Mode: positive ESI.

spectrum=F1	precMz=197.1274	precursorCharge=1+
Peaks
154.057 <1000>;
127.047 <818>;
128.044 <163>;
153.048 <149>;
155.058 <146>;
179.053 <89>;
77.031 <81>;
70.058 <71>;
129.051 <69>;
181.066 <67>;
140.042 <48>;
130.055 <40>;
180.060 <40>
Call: Tentative composition C10H17N2O2+. This scan alone may not settle the call. Much of the strong signal is not assigned to this ion. RT 62 s.

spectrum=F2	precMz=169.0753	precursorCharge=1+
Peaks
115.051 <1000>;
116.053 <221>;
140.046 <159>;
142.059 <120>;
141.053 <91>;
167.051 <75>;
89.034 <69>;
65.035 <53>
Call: The ion is C11H9N2+. This scan alone may not settle the call. Much of the strong signal is not assigned to this ion. RT 65 s.

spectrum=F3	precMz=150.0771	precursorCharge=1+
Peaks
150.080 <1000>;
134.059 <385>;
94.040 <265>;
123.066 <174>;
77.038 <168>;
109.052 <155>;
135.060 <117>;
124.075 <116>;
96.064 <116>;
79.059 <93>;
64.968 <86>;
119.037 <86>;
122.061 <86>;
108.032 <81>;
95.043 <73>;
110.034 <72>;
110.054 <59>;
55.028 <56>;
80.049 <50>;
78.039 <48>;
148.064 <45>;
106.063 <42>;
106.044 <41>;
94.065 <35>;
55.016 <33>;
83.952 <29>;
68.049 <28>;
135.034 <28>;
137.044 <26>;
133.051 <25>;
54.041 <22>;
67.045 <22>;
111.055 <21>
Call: Mass differences fit HCN to 123.066. Candidate ion formulas, none certain: C6H8N5+ (48% of fragment height). The first would be C6H7N5 as [M+H]+. If C6H8N5+: main product ions: 133.051 C6H5N4+, 123.066 C5H7N4+, 109.052 C4H5N4+, 94.040 C4H4N3+, 68.049 C4H6N+, 55.028 C2H3N2+. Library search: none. RT 29 s.

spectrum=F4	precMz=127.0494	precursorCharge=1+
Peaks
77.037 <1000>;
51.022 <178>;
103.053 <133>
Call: Tentative composition C5H7N2O2+. This scan alone may not settle the call. Much of the strong signal is not assigned to this ion. RT 31 s.

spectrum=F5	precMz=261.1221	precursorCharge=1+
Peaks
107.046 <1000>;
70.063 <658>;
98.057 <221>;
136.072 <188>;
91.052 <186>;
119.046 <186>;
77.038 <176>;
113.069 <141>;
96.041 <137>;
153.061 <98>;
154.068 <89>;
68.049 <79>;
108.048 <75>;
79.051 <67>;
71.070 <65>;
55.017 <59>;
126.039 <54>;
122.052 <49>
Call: The ion is C14H17N2O3+. This scan alone may not settle the call. RT 57 s.

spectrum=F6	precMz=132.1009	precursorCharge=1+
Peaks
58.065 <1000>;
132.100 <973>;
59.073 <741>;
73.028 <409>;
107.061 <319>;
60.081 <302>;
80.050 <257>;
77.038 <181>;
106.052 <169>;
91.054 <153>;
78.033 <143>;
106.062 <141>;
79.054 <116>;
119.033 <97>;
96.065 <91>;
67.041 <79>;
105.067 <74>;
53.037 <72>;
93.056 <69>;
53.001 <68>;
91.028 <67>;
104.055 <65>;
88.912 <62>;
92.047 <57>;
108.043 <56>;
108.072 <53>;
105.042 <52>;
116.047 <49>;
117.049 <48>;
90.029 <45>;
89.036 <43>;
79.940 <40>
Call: C6H14NO2+; most likely C6H13NO2 as [M+H]+. No structure assigned. (p = 0.82). RT 40 s.
Assigned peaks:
- 53.001: C3HO+ loss of C3H13NO
- 53.037: C4H5+ loss of C2H9NO2
- 58.065: C3H8N+ loss of C3H6O2
- 60.081: C3H10N+ loss of C3H4O2
- 73.028: C3H5O2+ loss of C3H9N
- 79.054: C6H7+ loss of 2 H2O + NH3
- 80.050: C5H6N+ loss of CH8O2
- 132.100: precursor

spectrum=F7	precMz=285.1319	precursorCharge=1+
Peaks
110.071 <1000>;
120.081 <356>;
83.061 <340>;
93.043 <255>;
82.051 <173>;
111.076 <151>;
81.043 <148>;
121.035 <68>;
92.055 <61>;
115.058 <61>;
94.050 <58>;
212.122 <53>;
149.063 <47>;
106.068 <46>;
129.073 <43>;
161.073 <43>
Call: Tentatively CYCLO(-HIS-PHE), O=C1NC(Cc2cnc[nH]2)C(=O)NC1Cc1ccccc1 or a related isomer (C15H16N4O2, [M+H]+). Likely class: Carboxylic acids and derivatives. This scan alone may not settle the call. (p = 0.66). RT 42 s.
Structure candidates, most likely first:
- CYCLO(-HIS-PHE), O=C1NC(Cc2cnc[nH]2)C(=O)NC1Cc1ccccc1 as [M+H]+ 66%
- Phe-his, NC(Cc1ccccc1)C(=O)NC(Cc1cnc[nH]1)C(=O)O as [M+H-H2O]+ 9%
- something else 25%
Assigned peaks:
- 81.043: C4H5N2+
- 83.061: C4H7N2+
- 93.043: C5H5N2+
- 110.071: C5H8N3+
- 120.081: C8H10N+

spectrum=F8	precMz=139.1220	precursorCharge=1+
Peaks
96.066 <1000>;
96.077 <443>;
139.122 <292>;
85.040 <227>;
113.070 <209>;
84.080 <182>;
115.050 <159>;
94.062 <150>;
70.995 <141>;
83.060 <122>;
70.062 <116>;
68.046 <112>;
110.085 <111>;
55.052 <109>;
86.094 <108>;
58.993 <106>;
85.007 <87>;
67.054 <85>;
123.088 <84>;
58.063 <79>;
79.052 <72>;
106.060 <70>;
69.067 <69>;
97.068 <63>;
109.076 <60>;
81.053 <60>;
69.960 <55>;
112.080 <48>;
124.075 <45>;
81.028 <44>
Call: C8H15N2+; most likely C8H14N2 as [M+H]+. No structure assigned. Much of the strong signal is not assigned to this ion. RT 35 s.

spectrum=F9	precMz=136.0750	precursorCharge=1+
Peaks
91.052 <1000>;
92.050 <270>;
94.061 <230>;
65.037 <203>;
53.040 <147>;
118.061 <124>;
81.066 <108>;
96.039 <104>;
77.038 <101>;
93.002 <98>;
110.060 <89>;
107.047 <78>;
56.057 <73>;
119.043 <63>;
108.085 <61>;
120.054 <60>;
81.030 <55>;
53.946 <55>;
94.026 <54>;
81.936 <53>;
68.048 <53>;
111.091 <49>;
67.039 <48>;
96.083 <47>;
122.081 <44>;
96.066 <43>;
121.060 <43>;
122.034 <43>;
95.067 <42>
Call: The ion is C8H10NO+. Much of the strong signal is not assigned to this ion. RT 59 s.

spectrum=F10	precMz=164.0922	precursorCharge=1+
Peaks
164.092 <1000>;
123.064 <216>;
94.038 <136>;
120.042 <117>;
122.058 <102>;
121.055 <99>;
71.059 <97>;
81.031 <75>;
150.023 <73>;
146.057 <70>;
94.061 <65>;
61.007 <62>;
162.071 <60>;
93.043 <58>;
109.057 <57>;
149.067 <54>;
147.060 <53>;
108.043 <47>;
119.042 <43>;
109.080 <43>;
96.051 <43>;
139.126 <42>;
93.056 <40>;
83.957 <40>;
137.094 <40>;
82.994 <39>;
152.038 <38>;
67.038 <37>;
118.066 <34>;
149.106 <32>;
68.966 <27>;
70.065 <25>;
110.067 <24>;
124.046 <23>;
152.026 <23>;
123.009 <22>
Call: Tentative composition C7H10N5+. RT 36 s.

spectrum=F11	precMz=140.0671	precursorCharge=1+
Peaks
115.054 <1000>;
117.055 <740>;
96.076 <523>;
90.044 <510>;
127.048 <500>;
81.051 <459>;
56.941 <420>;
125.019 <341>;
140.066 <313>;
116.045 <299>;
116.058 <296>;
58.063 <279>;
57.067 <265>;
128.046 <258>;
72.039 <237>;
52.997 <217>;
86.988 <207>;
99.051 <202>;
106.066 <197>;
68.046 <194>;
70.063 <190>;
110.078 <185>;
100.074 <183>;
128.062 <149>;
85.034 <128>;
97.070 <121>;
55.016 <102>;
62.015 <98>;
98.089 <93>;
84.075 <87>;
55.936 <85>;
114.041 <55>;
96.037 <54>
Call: Tentative composition C5H11NNaO2+. This scan alone may not settle the call. Much of the strong signal is not assigned to this ion. RT 52 s.

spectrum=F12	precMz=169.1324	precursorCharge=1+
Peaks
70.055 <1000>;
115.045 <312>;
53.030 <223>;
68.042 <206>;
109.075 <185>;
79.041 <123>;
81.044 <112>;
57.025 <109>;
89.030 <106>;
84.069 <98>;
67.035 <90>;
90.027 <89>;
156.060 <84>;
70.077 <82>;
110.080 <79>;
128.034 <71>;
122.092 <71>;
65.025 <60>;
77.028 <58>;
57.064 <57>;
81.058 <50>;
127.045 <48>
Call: The ion is C9H17N2O+. This scan alone may not settle the call. Much of the strong signal is not assigned to this ion. RT 61 s.

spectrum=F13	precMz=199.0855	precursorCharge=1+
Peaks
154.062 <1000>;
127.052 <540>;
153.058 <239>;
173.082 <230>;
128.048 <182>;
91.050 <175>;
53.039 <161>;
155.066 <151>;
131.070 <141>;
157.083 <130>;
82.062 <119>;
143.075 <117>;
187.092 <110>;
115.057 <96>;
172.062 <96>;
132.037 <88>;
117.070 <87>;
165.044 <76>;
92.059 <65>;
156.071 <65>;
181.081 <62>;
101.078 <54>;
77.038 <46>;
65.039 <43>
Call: C12H11N2O+; most likely C12H10N2O as [M+H]+. No structure assigned. Much of the strong signal is not assigned to this ion. RT 64 s.

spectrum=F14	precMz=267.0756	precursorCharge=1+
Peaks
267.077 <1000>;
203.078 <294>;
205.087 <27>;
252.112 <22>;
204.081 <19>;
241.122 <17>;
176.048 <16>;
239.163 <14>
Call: Tentative composition C10H16N2NaO3S+. This scan alone may not settle the call. (p = 0.69). RT 25 s.
Structure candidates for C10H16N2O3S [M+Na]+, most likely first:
- Cyclo(L-Pro-OMet), C[S+]([O-])CCC1NC(=O)C2CCCN2C1=O 26%
- something else 74%
Assigned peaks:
- 176.048: C8H11NNaS+ loss of C2H5NO3
- 203.078: C9H12N2NaO2+ loss of CH4OS
- 267.077: precursor

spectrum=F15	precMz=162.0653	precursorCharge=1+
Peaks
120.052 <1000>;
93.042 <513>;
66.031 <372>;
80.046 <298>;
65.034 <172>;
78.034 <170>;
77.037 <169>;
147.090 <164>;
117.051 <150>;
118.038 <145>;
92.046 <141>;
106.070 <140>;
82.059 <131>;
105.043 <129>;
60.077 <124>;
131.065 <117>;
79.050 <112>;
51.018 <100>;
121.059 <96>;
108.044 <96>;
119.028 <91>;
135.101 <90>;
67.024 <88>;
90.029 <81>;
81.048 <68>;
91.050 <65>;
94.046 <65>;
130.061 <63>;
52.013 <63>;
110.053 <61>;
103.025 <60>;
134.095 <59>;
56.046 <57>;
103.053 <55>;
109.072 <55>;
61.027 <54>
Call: The ion is C8H8N3O+. This scan alone may not settle the call. Much of the strong signal is not assigned to this ion. RT 50 s.

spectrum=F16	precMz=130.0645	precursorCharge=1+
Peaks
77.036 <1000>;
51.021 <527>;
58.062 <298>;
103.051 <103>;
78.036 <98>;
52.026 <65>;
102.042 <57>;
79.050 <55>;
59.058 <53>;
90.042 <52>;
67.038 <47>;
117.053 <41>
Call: The ion is C9H8N+. This scan alone may not settle the call. Much of the strong signal is not assigned to this ion. RT 50 s.

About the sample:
Organism or sample type: Antarctic bacteria
MS platform: Agilent QTOF
Preparation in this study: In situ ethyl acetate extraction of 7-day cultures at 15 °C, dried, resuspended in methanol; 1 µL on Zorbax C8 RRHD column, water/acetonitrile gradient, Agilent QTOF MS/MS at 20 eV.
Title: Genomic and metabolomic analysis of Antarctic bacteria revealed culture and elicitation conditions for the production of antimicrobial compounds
